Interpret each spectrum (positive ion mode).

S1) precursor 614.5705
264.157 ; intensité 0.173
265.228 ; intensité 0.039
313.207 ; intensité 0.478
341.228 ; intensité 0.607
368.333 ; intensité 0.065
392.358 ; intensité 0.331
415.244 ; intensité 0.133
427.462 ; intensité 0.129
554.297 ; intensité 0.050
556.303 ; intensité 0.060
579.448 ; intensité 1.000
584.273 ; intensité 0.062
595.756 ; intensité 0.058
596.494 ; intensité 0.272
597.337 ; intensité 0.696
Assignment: Ion formula probably C37H76NO5+. This scan alone may not settle the call. Retention time: 24.1 min.

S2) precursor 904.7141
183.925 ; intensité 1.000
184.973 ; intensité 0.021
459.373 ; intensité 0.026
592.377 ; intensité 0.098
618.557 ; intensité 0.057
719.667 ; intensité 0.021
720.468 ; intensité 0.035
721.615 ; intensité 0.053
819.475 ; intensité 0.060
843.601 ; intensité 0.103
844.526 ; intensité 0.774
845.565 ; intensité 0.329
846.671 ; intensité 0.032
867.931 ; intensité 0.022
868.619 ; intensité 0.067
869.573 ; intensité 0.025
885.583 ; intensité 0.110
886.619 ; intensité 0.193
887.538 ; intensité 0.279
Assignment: Ion formula probably C54H99NO7P+. This scan alone may not settle the call. Some main peaks are unassigned, so the spectrum may be mixed. Retention time: 23.9 min.

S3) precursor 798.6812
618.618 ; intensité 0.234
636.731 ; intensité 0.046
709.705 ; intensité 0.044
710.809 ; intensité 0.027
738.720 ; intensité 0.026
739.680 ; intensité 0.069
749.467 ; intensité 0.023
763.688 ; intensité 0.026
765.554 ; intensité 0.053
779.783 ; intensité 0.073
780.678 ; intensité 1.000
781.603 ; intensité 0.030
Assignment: Ion formula probably C47H92NO8+. Retention time: 24.0 min.

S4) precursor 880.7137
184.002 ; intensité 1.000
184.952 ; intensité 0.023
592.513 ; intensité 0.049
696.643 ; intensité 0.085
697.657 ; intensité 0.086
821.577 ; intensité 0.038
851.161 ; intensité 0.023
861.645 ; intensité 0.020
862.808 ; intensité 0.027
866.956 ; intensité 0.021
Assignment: Ion formula probably C52H99NO7P+. This scan alone may not settle the call. Retention time: 24.2 min.

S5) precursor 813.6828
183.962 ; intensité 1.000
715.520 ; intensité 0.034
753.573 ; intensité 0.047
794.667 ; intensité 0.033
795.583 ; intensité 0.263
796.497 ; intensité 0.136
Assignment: Ion formula probably C47H94N2O6P+. This scan alone may not settle the call. Some main peaks are unassigned, so the spectrum may be mixed. Retention time: 23.9 min.

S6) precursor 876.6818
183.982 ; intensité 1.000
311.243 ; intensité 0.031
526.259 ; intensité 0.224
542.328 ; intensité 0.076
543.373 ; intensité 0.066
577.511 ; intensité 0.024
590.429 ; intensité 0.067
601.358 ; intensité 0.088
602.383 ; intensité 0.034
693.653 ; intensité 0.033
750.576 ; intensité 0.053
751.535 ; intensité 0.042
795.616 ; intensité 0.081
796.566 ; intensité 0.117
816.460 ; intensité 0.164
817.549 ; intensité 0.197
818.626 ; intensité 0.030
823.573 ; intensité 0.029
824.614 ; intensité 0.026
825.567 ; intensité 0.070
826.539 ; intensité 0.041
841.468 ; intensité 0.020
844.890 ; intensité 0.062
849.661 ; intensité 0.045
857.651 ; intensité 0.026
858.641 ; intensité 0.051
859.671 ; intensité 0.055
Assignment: Ion formula probably C52H95NO7P+. This scan alone may not settle the call. Some main peaks are unassigned, so the spectrum may be mixed. Retention time: 23.8 min.

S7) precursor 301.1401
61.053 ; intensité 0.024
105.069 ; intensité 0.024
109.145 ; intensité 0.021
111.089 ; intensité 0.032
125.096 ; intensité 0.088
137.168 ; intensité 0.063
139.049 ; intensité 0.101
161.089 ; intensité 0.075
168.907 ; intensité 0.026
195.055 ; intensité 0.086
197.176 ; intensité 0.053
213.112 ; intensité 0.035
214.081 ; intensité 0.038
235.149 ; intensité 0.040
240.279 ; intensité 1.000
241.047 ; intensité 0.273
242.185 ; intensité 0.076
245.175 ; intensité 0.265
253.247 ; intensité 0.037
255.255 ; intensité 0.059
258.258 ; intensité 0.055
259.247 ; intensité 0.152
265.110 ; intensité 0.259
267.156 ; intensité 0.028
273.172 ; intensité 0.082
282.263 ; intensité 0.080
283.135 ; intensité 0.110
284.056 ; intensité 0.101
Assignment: Ion formula C16H22NaO4+; adduct and structure open. Another ion of the same compound would help confirm this. Retention time: 24.3 min.

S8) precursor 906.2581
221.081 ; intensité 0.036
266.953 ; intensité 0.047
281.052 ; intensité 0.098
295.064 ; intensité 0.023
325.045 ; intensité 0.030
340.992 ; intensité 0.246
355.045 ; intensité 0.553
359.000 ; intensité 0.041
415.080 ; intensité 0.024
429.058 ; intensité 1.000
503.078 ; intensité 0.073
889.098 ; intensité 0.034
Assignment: Reads as siloxane background ion. This scan alone may not settle the call. Estimated probability 0.93. Retention time: 24.0 min.

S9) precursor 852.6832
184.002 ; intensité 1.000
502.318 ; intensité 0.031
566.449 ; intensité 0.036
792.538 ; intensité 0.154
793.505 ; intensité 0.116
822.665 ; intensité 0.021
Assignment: Ion formula C50H95NO7P+; adduct and structure open. This scan alone may not settle the call. Retention time: 23.9 min.

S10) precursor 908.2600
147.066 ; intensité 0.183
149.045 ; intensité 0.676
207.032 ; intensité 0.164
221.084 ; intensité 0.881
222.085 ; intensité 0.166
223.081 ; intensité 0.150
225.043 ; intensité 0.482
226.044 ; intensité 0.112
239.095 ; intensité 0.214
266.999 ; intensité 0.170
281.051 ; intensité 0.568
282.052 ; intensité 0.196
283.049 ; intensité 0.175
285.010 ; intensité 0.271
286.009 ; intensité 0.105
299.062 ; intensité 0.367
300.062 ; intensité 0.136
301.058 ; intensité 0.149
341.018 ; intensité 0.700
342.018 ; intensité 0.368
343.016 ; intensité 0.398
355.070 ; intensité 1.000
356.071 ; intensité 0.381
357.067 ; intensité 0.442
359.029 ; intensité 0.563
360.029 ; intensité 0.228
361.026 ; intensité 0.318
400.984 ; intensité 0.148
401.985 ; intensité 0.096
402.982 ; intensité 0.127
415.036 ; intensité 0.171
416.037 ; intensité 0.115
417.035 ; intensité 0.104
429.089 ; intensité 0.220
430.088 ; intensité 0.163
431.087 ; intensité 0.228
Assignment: Fragments with one fitting formula: 149.045 C5H9O5+, 147.066 C6H11O4+. No formula scored well. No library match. Retention time: 24.0 min.

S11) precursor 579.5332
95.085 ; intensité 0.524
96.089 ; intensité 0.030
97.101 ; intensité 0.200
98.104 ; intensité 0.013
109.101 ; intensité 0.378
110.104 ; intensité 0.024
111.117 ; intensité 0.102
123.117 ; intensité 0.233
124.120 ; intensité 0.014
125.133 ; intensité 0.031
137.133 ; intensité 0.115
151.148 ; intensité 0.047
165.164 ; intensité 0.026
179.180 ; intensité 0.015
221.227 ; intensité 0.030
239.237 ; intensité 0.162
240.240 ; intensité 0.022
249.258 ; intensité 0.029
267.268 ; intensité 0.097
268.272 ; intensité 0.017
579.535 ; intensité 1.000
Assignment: Ion formula probably C37H71O4+. Retention time: 24.1 min.
Peak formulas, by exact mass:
- 95.085 C7H11+
- 97.101 C7H13+
- 109.101 C8H13+
- 111.117 C8H15+
- 123.117 C9H15+
- 125.133 C9H17+
- 137.133 C10H17+
- 151.148 C11H19+
- 165.164 C12H21+
- 221.227 C16H29+
- 239.237 C16H31O+
- 249.258 C18H33+
- 267.268 C18H35O+
- 579.535 C37H71O4+ precursor

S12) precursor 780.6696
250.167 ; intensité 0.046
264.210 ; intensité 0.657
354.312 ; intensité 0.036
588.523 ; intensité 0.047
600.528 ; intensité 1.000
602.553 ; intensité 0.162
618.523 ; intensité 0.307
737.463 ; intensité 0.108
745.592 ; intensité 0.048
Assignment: Ion formula C47H90NO7+; adduct and structure open. This scan alone may not settle the call. Retention time: 24.0 min.

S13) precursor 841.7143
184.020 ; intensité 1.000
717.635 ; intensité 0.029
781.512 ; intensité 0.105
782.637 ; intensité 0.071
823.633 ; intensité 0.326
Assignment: Ion formula probably C49H98N2O6P+. This scan alone may not settle the call. Retention time: 24.1 min.

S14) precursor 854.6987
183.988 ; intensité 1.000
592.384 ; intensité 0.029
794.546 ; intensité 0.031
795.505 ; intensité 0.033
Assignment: Ion formula probably C50H97NO7P+. This scan alone may not settle the call. Retention time: 24.0 min.

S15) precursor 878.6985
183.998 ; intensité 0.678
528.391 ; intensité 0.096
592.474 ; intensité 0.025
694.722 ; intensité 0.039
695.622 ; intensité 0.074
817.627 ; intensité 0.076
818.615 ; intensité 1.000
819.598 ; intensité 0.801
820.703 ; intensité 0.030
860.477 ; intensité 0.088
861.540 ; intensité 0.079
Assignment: Ion formula probably C52H97NO7P+. This scan alone may not settle the call. Retention time: 24.1 min.

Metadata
Species: Homo sapiens
MS platform: LTQ Velos ETD
Method: LC-MS/MS lipidomics, positive mode
Material: blood plasma
Clinical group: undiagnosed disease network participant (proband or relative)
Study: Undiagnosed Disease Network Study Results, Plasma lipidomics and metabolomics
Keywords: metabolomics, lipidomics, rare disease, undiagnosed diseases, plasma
